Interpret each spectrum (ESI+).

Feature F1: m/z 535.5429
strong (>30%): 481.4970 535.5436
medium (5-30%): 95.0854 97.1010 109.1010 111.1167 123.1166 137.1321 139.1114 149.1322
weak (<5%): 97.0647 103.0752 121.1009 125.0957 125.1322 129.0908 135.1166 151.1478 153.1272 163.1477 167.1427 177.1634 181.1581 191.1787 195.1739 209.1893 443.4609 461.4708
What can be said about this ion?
Likely inorganic or metal-containing ion. This scan alone may not settle the call. Retention time: 4046 s.

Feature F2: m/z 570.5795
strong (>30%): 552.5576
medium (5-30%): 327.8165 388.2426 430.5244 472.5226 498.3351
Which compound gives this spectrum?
Likely inorganic or metal-containing ion. Retention time: 4049 s.

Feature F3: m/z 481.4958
strong (>30%): 95.0856 [C7H11+] 97.1012 [C7H13+] 103.0754 [C5H11O2+] 109.1012 [C8H13+] 111.1169 [C8H15+] 117.0910 [C6H13O2+] 121.1012 [C9H13+] 125.0961 [C8H13O+] 135.1168 [C10H15+] 139.1116 [C9H15O+] 149.1325 [C11H17+] 153.1274 [C10H17O+] 163.1480 [C12H19+] 167.1430 [C11H19O+] 481.4978 [C32H65O2+ precursor]
medium (5-30%): 97.0649 [C6H9O+] 107.0856 [C8H11+] 111.0805 [C7H11O+] 123.1168 [C9H15+] 177.1637 [C13H21+] 181.1586 [C12H21O+] 187.1691 [C11H23O2+] 201.1848 [C12H25O2+] 215.2004 [C13H27O2+] 229.2162 [C14H29O2+] 243.2318 [C15H31O2+] 257.2474 [C16H33O2+] 271.2628 [C17H35O2+]
What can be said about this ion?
Tentative composition C32H65O2+. Retention time: 4049 s.

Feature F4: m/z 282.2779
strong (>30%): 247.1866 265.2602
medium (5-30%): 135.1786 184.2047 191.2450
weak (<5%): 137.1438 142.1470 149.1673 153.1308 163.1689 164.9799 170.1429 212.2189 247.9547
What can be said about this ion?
Tentative composition C18H36NO+. Some main peaks are unassigned, so the spectrum may be mixed. Retention time: 4053 s.

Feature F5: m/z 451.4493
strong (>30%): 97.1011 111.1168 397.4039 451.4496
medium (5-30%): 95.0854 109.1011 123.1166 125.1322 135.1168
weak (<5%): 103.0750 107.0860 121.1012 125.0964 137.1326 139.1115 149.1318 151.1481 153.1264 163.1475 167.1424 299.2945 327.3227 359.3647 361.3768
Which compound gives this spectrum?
Tentative formulas, best first: C30H59O2+ (95% of fragment height). If C30H59O2+: peaks explained: 397.4039 C26H53O2+, 167.1424 C11H19O+, 149.1318 C11H17+, 139.1115 C9H15O+, 137.1326 C10H17+, 135.1168 C10H15+, 125.1322 C9H17+, 123.1166 C9H15+, 111.1168 C8H15+, 109.1011 C8H13+, 97.1011 C7H13+, 95.0854 C7H11+. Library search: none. Retention time: 4063 s.

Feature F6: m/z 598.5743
strong (>30%): 157.1220 [C9H17O2+] 479.4815 [C32H63O2+ loss of C5H13NO2]
medium (5-30%): 103.0753 [C5H11O2+] 171.1374 [C10H19O2+] 235.0688 268.8412 425.4363 [C28H57O2+ loss of C9H19NO2] 451.2428 533.4188
weak (<5%): 208.1143
What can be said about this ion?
Tentative composition C37H76NO4+. Retention time: 4070 s.

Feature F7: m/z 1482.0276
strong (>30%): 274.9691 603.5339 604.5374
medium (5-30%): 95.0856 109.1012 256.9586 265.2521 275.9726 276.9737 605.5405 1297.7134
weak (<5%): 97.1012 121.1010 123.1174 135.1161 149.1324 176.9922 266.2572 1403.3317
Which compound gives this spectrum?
Tentative composition C81H150NaO17P2+. Class: Glycerophospholipids. The selected precursor is its M+2 isotope peak. Retention time: 4071 s.

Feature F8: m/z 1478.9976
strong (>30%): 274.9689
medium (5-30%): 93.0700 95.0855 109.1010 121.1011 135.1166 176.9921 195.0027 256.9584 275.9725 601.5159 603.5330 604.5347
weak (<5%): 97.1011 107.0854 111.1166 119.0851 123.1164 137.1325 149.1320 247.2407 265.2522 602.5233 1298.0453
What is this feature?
Low-mass fragments fit 135.1166 C10H15+, 121.1011 C9H13+, 109.1010 C8H13+, 95.0855 C7H11+, 93.0700 C7H9+. Formula: undetermined. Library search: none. Retention time: 4074 s.

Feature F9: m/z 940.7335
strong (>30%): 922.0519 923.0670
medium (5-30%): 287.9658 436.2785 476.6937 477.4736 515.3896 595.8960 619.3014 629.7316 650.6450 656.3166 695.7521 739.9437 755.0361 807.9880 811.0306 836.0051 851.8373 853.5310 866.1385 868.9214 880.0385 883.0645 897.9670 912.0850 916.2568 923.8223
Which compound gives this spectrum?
Tentative composition C61H98NO6+. Retention time: 4081 s.

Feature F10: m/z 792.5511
strong (>30%): 184.0729 [C5H15NO4P+] 264.2679 [C18H34N+] 651.5326
medium (5-30%): 91.0540 [C7H7+] 93.0697 [C7H9+] 95.0853 [C7H11+] 105.0696 [C8H9+] 109.1012 [C8H13+] 119.0854 [C9H11+] 131.0853 [C10H11+] 145.1005 [C11H13+] 252.2694 [C17H34N+] 282.2787 [C18H36NO+] 341.3044 [C21H41O3+]
weak (<5%): 97.1012 [C7H13+] 117.0698 [C9H9+] 123.1167 [C9H15+] 129.0699 133.1008 [C10H13+] 159.1163 164.0072 167.9779 185.0777 201.1644 354.2791 385.2739 [C25H37O3+] 600.5986 629.5526
What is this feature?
Ion formula C45H79NO8P+; adduct and structure open. Retention time: 4089 s.

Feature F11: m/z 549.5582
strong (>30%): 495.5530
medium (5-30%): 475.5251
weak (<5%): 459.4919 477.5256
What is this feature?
Tentative composition C37H73O2+. This scan alone may not settle the call. Retention time: 4099 s.

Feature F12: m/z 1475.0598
strong (>30%): 274.9685
medium (5-30%): 95.0854 [C7H11+] 109.1008 [C8H13+] 166.8441 182.0442 [C8H8NO4+] 252.2792 256.9570 [C4H4NO10P+•] 278.9388 [C3H4O13P+] 279.9362 296.9529 300.8058 323.0937 429.8142 463.3893 [C26H56O4P+] 485.4975 492.1842 575.4982 576.4972 580.0314 766.2908 769.8165 821.3447 882.8816 1094.4861 1133.5480 1226.8691 [C68H126NO13P2+] 1298.4722 1403.3682
What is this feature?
Tentative composition C81H154NO17P2+. Retention time: 4101 s.

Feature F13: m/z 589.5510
strong (>30%): 589.5533 [C37H74NaO3+ precursor]
medium (5-30%): 95.0855 [C7H11+] 97.1013 [C7H13+] 109.1012 [C8H13+] 123.1165 [C9H15+]
weak (<5%): 106.0567 111.1168 [C8H15+] 121.1007 [C9H13+] 135.1175 [C10H15+] 137.1332 [C10H17+] 149.1326 [C11H17+] 157.1456 158.8265 299.2179 483.9020
What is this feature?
Tentative composition C37H74NaO3+. Another ion of the same compound would help confirm this. Retention time: 4103 s.

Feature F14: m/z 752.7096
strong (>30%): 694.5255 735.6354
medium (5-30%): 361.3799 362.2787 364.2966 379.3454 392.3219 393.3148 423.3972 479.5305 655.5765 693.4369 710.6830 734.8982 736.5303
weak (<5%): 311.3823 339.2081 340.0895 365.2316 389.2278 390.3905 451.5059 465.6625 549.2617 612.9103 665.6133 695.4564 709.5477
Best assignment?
Tentative composition C47H94NO5+. Some main peaks are unassigned, so the spectrum may be mixed. Retention time: 4105 s.

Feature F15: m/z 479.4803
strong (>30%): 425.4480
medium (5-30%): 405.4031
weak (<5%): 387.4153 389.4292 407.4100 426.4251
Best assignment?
Tentative composition C32H63O2+. This scan alone may not settle the call. Retention time: 4111 s.

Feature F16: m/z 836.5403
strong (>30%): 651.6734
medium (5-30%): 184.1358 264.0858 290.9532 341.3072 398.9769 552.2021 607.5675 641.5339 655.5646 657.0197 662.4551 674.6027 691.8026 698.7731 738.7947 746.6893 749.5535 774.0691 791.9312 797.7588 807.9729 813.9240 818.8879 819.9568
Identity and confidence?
Tentative composition C46H79NO10P+. Retention time: 4112 s.

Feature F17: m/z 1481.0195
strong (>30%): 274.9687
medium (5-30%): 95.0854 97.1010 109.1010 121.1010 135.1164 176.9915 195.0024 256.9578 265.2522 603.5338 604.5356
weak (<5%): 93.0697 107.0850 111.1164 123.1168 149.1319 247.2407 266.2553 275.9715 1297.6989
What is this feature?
Tentatively the lipid CL 72:4 (C81H150O17P2, [M+Na]+). The selected precursor is its M+1 isotope peak. Retention time: 4112 s.

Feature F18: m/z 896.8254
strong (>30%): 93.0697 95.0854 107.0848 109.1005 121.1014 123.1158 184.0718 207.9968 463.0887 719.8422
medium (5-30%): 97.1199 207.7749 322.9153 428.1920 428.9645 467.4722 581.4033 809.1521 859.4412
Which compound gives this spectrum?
Low-mass fragments fit 121.1014 C9H13+, 109.1005 C8H13+, 107.0848 C8H11+, 95.0854 C7H11+, 93.0697 C7H9+. Formula: undetermined. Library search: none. Retention time: 4124 s.

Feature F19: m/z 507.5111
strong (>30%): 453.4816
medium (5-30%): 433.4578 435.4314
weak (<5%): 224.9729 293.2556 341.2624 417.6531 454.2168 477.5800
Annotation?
Tentative composition C34H67O2+. This scan alone may not settle the call. Retention time: 4126 s.

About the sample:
Species: Mus musculus
Acquired on: LTQ Orbitrap Velos
Material: brain cortex
Extract: MPLEx chloroform/methanol, lipid phase
Time: 6 days
Strain: C57BL/6J
Treatment: wild-type West Nile virus
Method: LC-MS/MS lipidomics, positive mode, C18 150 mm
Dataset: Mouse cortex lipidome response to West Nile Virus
